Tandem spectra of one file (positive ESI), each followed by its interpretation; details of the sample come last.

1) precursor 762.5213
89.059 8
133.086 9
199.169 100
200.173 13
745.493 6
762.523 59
Peaks explained: 199.169 C12H23O2+, 133.086 C6H13O3+. [M+NH4]+ of C36H72O15, probably CCCCCCCCCC(=O)OCCOCCOCCOCCOCCOCCOCCOCCOCCOCCOCCOCCOCCO. Class: Fatty Acyls. Confidence 0.73. Retention time: 342 s.
Possible structures for C36H72O15 [M+NH4]+ (probability): CCCCCCCCCC(=O)OCCOCCOCCOCCOCCOCCOCCOCCOCCOCCOCCOCCOCCO, p=73%; not listed, p=27%

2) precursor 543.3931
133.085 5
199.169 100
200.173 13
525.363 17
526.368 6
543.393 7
Best ion formula, uncertain: C26H56NO10+. What was isolated is the M+1 isotope of that ion. Confidence 0.54. Retention time: 343 s.

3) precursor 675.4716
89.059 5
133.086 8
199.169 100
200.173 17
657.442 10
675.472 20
Best ion formula, uncertain: C32H68NO13+. What was isolated is the M+1 isotope of that ion. Confidence 0.70. Retention time: 345 s.

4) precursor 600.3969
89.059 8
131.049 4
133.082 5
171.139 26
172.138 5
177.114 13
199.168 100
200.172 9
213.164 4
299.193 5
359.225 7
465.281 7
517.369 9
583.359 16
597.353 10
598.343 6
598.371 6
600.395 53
Tentatively CCCCCCCCCC(=O)OCCOCCOCCOCCOCCOCCOCCOCCOCC(=O)O (C28H54O12, [M+NH4]+). A better scan would help confirm this. Confidence 0.68. Retention time: 346 s.
Possible structures for C28H54O12 [M+NH4]+ (probability): CCCCCCCCCC(=O)OCCOCCOCCOCCOCCOCCOCCOCCOCC(=O)O, p=68%; not listed, p=32%

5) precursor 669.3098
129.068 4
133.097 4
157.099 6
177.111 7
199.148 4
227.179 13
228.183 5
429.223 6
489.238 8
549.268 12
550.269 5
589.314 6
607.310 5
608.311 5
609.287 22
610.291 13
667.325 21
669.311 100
Mass differences fit C2H4O2 to 609.287. Fragment formulas: 607.310 C30H48NaO11+, 429.223 C23H34NaO6+, 227.179 C17H23+, 199.148 C15H19+, 129.068 C10H9+. Best ion formula, uncertain: C31H50NaO14+. Confidence 0.71. Retention time: 350 s.

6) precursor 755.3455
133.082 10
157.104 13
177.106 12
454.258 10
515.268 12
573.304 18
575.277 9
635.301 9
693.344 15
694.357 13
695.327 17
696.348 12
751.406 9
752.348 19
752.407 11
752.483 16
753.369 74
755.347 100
Mass differences fit C6H12O6 to 575.277. Best ion formula, uncertain: C35H56NaO16+. Another ion of the same compound would help confirm this. Retention time: 350 s.

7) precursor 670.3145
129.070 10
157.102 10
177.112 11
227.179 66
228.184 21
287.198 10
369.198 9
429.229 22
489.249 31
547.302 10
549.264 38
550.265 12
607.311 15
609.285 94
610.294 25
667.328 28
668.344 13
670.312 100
Mass differences fit C2H4O2 to 610.294. Best ion formula, uncertain: C31H50NaO14+. What was isolated is the M+1 isotope of that ion. Confidence 0.75. Retention time: 351 s.

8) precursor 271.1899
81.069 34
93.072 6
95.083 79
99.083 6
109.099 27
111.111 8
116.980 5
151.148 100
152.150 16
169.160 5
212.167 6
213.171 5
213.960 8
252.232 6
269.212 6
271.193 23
Best ion formula, uncertain: C15H27O4+. A better scan would help confirm this. Confidence 0.86. Retention time: 351 s.

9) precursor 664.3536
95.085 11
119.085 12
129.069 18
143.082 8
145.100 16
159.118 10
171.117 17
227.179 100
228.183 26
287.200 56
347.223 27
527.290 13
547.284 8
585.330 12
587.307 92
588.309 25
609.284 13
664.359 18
Best ion formula, uncertain: C31H54NO14+. Another ion of the same compound would help confirm this. Confidence 0.77. Retention time: 352 s.

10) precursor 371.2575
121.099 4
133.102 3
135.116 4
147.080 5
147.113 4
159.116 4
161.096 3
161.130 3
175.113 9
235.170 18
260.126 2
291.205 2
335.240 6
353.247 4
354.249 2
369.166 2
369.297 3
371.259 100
Mass differences fit H2O to 353.247. Assigned ions: 235.170 C15H23O2+, 147.080 C10H11O+. Composition C24H35O3+; not identified further. Retention time: 352 s.

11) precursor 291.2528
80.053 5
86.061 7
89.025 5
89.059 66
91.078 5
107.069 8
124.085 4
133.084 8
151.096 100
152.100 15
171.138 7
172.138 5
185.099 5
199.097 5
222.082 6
C16H35O4+; most likely C16H34O4 as [M+H]+. No structure assigned. A better scan would help confirm this. Confidence 0.91. Retention time: 356 s.
Possible structures for C16H34O4 [M+H]+ (probability): 2-[2-(2-decoxyethoxy)ethoxy]ethanol, CCCCCCCCCCOCCOCCOCCO, p=30%; 2-[2-(2-decan-5-yloxyethoxy)ethoxy]ethanol, CCCCCC(CCCC)OCCOCCOCCO, p=4%; 2-[2-[2-(2-methylnonoxy)ethoxy]ethoxy]ethanol, CCCCCCCC(C)COCCOCCOCCO, p=3%; not listed, p=63%

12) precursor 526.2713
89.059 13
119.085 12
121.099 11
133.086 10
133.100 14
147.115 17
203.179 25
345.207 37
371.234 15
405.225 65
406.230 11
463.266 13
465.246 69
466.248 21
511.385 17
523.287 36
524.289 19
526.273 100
Low-mass fragments fit 147.115 C11H15+, 133.100 C10H13+, 133.086 C6H13O3+, 119.085 C9H11+, 89.059 C4H9O2+. Formula: undetermined. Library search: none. Retention time: 357 s.

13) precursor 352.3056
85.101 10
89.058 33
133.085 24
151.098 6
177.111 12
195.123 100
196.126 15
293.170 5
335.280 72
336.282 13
Best ion formula, uncertain: C18H42NO5+. A better scan would help confirm this. Confidence 0.72. Retention time: 357 s.
Possible structures for C18H38O5 [M+NH4]+ (probability): 2-[2-[2-(2-decoxyethoxy)ethoxy]ethoxy]ethanol, CCCCCCCCCCOCCOCCOCCOCCO, p=27%; not listed, p=73%

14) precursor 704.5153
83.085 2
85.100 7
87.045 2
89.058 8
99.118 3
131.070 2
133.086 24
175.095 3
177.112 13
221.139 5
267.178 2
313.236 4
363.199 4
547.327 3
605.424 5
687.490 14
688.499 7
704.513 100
Best ion formula, uncertain: C34H74NO13+. Confidence 0.75. Retention time: 357 s.

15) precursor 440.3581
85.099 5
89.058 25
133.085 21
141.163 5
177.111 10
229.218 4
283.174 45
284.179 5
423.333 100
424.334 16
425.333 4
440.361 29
Tentatively CCCCCCCCCCOCCOCCOCCOCCOCCOCCO or a related isomer (C22H46O7, [M+NH4]+). Class: Organooxygen compounds. Confidence 0.62. Retention time: 359 s.
Possible structures for C22H46O7 [M+NH4]+ (probability): CCCCCCCCCCOCCOCCOCCOCCOCCOCCO, p=62%; CC(C)CCCCCCCOCCOCCOCCOCCOCCOCCO, p=5%; CCCCCC(CCC)COCCOCCOCCOCCOCCOCCO, p=3%; not listed, p=30%

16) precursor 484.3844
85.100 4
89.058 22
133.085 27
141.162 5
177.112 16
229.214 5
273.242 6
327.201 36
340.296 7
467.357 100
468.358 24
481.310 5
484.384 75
Mass differences fit NH3 to 467.357. Tentatively CCCCCCCCCCOCCOCCOCCOCCOCCOCCOCCO or a related isomer (C24H50O8, [M+NH4]+). Confidence 0.58. Retention time: 360 s.
Possible structures for C24H50O8 [M+NH4]+ (probability): CCCCCCCCCCOCCOCCOCCOCCOCCOCCOCCO, p=58%; CC(C)CCCCCCCOCCOCCOCCOCCOCCOCCOCCO, p=6%; not listed, p=36%

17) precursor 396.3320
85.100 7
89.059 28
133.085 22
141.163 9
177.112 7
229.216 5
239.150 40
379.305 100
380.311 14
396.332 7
Mass differences fit NH3 to 379.305. Assigned ions: 379.305 C20H43O6+, 141.163 C10H21+, 133.085 C6H13O3+, 89.059 C4H9O2+, 85.100 C6H13+. Tentatively 2-[2-[2-[2-(2-decoxyethoxy)ethoxy]ethoxy]ethoxy]ethanol, CCCCCCCCCCOCCOCCOCCOCCOCCO or a related isomer (C20H42O6, [M+NH4]+). Confidence 0.51. Retention time: 360 s.
Possible structures for C20H42O6 [M+NH4]+ (probability): 2-[2-[2-[2-(2-decoxyethoxy)ethoxy]ethoxy]ethoxy]ethanol, CCCCCCCCCCOCCOCCOCCOCCOCCO, p=35%; CC(C)CCCCCCCOCCOCCOCCOCCOCCO, p=11%; CCCCCCC(C)CCOCCOCCOCCOCCOCCO, p=5%; CCCCC(C)CCCCOCCOCCOCCOCCOCCO, p=5%; CCCCCCCC(C)COCCOCCOCCOCCOCCO, p=5%; not listed, p=39%

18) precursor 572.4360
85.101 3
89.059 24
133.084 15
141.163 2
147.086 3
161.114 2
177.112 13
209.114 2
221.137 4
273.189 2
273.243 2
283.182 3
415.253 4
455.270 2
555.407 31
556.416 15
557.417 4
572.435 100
Mass differences fit NH3 to 555.407. Tentatively CCCCCCCCCCOCCOCCOCCOCCOCCOCCOCCOCCOCCO or a related isomer (C28H58O10, [M+NH4]+). Confidence 0.51. Retention time: 361 s.
Possible structures for C28H58O10 [M+NH4]+ (probability): CCCCCCCCCCOCCOCCOCCOCCOCCOCCOCCOCCOCCO, p=51%; not listed, p=49%

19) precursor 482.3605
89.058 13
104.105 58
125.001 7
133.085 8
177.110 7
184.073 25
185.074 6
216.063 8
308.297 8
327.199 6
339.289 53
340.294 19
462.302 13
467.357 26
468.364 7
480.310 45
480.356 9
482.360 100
C24H53NO6P+; most likely C24H52NO6P as [M+H]+. No structure assigned. Retention time: 364 s.

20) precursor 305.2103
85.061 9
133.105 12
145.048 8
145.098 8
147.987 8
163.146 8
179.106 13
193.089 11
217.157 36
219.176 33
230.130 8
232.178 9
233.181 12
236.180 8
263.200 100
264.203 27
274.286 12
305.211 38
Mass differences fit C2H2O to 263.200. Best ion formula, uncertain: C19H29O3+. Confidence 0.87. Retention time: 365 s.
Possible structures for C19H28O3 [M+H]+ (probability): CC(C)C(=O)OC1C(C)(C)C2CCC(C)C23C=CC(=O)C13C, p=10%; not listed, p=90%

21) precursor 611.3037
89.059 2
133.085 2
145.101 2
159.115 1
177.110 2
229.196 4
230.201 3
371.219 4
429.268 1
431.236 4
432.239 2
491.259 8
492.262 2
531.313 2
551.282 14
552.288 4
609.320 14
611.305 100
Mass differences fit C2H4O2 to 551.282, C6H12O6 to 431.236. Best ion formula, uncertain: C29H48NaO12+. A better scan would help confirm this. Confidence 0.87. Retention time: 365 s.

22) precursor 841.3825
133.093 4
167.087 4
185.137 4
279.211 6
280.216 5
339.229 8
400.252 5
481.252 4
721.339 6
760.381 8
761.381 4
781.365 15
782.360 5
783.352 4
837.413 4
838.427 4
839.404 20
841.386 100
Best ion formula, uncertain: C41H54N8NaO10+. A better scan would help confirm this. Confidence 0.67. Retention time: 367 s.

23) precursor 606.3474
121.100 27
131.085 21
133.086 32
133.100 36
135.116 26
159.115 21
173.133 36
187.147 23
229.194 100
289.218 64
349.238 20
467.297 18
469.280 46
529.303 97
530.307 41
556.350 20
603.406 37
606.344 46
Best ion formula, uncertain: C29H52NO12+. A better scan would help confirm this. Confidence 0.77. Retention time: 367 s.

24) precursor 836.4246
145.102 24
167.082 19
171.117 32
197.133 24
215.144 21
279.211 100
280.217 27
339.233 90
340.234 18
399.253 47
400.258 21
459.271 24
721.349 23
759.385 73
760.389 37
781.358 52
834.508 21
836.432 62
Low-mass fragments fit 171.117 C13H15+, 145.102 C11H13+. Formula: undetermined. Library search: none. Retention time: 368 s.

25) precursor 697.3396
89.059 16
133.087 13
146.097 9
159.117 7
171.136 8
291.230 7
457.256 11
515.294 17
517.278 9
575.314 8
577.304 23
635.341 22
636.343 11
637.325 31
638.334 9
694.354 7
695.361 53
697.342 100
Best ion formula, uncertain: C33H54NaO14+. A better scan would help confirm this. Retention time: 368 s.

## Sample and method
Sample origin: Homo sapiens
Instrument: maXis
Study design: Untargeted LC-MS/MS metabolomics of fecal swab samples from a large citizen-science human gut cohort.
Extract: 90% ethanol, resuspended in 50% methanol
Material: feces
Project: AmericanGut3K dataset
Tags: Fecal
MassIVE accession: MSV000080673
